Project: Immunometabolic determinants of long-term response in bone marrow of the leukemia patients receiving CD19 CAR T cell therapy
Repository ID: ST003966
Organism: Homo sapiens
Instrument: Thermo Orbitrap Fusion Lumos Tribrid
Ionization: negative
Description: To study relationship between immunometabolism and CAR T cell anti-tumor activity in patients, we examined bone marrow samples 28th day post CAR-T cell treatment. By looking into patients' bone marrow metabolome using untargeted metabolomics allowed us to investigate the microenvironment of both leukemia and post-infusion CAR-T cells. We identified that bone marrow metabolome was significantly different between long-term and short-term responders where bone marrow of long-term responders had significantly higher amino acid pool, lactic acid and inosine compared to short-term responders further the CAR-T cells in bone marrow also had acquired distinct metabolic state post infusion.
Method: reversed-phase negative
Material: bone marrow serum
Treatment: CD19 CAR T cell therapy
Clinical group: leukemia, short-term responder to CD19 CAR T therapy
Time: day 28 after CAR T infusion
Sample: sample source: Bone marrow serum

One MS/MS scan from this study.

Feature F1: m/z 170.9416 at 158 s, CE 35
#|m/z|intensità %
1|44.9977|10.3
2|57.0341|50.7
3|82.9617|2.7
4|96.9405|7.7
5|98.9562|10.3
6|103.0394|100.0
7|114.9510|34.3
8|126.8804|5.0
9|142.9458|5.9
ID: Likely inorganic or metal-containing ion. This scan alone may not settle the call. The spectrum may be mixed.
